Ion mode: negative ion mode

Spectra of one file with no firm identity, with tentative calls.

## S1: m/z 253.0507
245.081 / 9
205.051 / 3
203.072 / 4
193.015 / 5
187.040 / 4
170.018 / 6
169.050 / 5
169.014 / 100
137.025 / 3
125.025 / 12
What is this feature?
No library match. Candidate ion formulas, none certain: C10H12F3O2S- (score 0.90, explains 77%); C12H10FO5- (score 0.10, explains 82%). The first would be C10H13F3O2S as [M-H]-. Under C10H12F3O2S-: fragments: 193.015 C7H7F2O2S-, 169.014 C5H7F2O2S-.

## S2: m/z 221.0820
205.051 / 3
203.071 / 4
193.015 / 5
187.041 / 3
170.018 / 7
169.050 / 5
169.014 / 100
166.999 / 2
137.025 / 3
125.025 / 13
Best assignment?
Composition C12H13O4-; not identified further. Much of the strong signal is not assigned to this ion.

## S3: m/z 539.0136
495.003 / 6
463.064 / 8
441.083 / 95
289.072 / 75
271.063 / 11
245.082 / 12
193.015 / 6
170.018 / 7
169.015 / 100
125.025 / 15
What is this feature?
Tentative composition C21H15O15S-.

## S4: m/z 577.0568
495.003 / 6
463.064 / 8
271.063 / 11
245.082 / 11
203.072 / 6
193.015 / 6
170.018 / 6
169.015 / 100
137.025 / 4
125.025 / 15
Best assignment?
Tentative composition C24H20Cl3N6O5-. Estimated probability 0.75.
Ranked candidates for C22H17Cl3N6O3 [M+CH3COO]-: Oc1ccc(Cl)cc1C=NN=C(NN=Cc1cc(Cl)ccc1O)NN=Cc1cc(Cl)ccc1O 15%; other 85%
Annotated peaks: 495.003 C20H14Cl3N4O5-; 203.072 C12H11O3-; 169.015 C7H5O5-

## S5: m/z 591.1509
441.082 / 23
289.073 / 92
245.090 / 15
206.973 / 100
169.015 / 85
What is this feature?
Tentative composition C31H27O12-. Estimated probability 0.71.
Annotated peaks: 441.082 C22H17O10-; 289.073 C15H13O6-; 169.015 C7H5O5-

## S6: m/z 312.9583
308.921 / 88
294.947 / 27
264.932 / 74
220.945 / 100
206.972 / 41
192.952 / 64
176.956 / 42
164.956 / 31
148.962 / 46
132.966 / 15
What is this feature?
Likely inorganic or metal-containing ion. Estimated probability 0.65.

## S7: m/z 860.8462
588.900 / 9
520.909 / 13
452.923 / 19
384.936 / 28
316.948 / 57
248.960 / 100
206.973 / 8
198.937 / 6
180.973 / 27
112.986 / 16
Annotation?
Probably not a sample metabolite as such: salt cluster ion, C13H9O22F6Na10-. Estimated probability 0.63.

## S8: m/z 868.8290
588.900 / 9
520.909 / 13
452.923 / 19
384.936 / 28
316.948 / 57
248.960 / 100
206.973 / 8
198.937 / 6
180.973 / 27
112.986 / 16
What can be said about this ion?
Probably not a sample metabolite as such: salt cluster ion, C12H17O25Na10K2-. Estimated probability 0.57.

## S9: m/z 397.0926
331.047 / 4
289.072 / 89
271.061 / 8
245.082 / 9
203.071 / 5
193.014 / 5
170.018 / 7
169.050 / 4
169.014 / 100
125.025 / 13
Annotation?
Ion C21H17O8-, likely [M-H]- of C21H18O8; structure open. Estimated probability 0.72.
Annotated peaks: 289.072 C15H13O6-; 271.061 C15H11O5-; 245.082 C14H13O4-; 203.071 C12H11O3-; 193.014 C9H5O5-; 169.050 C8H9O4-; 169.014 C7H5O5-

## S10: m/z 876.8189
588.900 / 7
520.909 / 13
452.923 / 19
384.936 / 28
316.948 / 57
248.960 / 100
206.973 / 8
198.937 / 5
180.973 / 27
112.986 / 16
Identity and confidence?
Probably not a sample metabolite as such: salt cluster ion, C13H13O26Na11K-. Estimated probability 0.57.

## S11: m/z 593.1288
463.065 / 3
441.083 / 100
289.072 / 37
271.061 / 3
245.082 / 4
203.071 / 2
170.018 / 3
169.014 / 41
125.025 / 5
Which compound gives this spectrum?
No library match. Candidate ion formulas, none certain: C25H25N2O15- (score 0.15, explains 100%).

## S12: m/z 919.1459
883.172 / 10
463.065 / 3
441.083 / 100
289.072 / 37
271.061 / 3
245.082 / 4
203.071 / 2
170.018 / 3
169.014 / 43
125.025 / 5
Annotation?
Tentative composition C39H35O26-. Estimated probability 0.53.
Annotated peaks: 441.083 C22H17O10-; 289.072 C15H13O6-; 169.014 C7H5O5-

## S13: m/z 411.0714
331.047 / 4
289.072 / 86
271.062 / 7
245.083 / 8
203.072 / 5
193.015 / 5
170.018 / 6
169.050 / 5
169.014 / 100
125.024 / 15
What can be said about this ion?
Tentative composition C21H15O9-. Estimated probability 0.58.
Annotated peaks: 331.047 C16H11O8-; 271.062 C15H11O5-; 193.015 C9H5O5-; 169.014 C7H5O5-

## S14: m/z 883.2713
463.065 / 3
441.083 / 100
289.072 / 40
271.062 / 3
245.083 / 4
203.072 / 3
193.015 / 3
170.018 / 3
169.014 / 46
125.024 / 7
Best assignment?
Tentative composition C43H47O20-. Estimated probability 0.51.
Annotated peaks: 441.083 C22H17O10-; 289.072 C15H13O6-; 169.014 C7H5O5-

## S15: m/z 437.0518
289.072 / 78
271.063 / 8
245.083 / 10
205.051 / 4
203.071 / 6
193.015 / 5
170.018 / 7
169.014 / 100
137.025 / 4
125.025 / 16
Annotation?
Tentative composition C22H13O10-. Estimated probability 0.71.
Ranked candidates for C22H14O10 [M-H]-: O=C(Oc1c(-c2ccc(O)c(O)c2)oc2cc(O)cc(O)c2c1=O)c1cc(O)ccc1O 8%; O=C(Oc1c(-c2ccc(O)cc2)oc2cc(O)cc(O)c2c1=O)c1cc(O)c(O)c(O)c1 4%; other 88%
Annotated peaks: 193.015 C9H5O5-; 169.014 C7H5O5-

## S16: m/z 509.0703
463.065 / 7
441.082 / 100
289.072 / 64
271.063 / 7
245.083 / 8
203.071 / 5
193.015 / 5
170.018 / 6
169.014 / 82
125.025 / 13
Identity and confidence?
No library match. Candidate ion formulas, none certain: C25H17O12- (score 0.40, explains 90%).

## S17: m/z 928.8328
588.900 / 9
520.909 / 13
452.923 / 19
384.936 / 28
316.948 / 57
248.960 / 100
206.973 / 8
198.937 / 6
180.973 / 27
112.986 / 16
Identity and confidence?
Probably not a sample metabolite as such: salt cluster ion, C14H10O24F6Na11-. Estimated probability 0.85.

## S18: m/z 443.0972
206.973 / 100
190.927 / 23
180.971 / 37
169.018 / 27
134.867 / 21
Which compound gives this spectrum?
Likely inorganic or metal-containing ion. Estimated probability 0.65.

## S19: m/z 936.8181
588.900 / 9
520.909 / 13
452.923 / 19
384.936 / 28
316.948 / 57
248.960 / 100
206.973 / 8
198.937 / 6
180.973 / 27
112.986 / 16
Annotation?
Probably not a sample metabolite as such: salt cluster ion, C13H18O27Na11K2-. Estimated probability 0.53.

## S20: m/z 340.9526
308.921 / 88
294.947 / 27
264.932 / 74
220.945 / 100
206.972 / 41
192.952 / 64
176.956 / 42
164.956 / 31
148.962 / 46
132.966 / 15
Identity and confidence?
Likely inorganic or metal-containing ion. Estimated probability 0.65.

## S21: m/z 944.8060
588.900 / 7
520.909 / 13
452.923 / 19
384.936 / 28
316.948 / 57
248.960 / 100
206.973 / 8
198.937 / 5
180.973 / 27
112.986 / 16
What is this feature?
Probably not a sample metabolite as such: salt cluster ion, C14H10O24F6Na10K-. Estimated probability 0.70.

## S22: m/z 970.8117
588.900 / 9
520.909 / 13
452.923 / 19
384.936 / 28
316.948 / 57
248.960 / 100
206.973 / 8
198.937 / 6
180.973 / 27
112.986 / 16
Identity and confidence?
Probably not a sample metabolite as such: salt cluster ion, C12H16O30SNa13-. Estimated probability 0.52.

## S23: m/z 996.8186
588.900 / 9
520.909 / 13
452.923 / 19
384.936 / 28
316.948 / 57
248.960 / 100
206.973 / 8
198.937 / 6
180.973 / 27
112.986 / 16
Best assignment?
Probably not a sample metabolite as such: salt cluster ion, C15H11O26F6Na12-. Estimated probability 0.84.

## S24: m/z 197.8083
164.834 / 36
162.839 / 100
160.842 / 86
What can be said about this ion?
Likely inorganic or metal-containing ion. Estimated probability 0.80.
